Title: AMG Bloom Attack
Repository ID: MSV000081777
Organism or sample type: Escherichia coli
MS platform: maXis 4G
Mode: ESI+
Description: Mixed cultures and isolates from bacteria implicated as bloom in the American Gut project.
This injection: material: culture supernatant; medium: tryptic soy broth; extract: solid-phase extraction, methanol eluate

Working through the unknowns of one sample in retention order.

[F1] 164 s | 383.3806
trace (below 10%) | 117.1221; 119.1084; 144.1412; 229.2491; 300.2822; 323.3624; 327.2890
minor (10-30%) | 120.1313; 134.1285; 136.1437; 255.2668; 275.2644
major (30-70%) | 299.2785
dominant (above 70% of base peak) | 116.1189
Small ions: 134.1285 C5H16N3O+, 116.1189 C5H14N3+.

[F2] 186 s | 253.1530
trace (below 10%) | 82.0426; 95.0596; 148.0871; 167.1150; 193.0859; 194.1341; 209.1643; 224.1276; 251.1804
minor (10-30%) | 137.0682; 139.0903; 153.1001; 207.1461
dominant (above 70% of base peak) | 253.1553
Neutral losses: CH2O2 to 207.1461.

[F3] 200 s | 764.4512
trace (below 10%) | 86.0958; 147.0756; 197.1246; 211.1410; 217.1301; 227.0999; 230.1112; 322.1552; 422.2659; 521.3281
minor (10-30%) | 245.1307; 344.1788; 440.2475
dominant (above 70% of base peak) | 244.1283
Tentative composition C37H62N7O10+.
Annotated peaks: 197.1246: C5H17N4O4+ | 147.0756: C5H11N2O3+ | 86.0958: C5H12N+

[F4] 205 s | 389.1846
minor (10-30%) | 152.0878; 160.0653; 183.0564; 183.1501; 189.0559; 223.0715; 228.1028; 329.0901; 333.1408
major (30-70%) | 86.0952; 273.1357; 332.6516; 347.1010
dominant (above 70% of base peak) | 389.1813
Small ions: 86.0952 C5H12N+. Commonly read as 86.0952 (leucine or isoleucine immonium), though other structures fit.

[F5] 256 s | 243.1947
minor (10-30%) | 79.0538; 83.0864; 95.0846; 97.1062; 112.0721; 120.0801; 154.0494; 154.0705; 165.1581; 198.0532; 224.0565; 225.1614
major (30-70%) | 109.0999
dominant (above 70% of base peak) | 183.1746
Small ions: 83.0864 C6H11+. Candidate ion formulas, none certain: C14H27O3+ 0.37.

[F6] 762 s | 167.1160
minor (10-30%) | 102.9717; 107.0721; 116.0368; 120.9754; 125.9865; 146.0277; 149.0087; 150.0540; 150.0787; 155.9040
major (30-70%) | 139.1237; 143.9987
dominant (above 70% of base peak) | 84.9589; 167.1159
No confident match or formula.
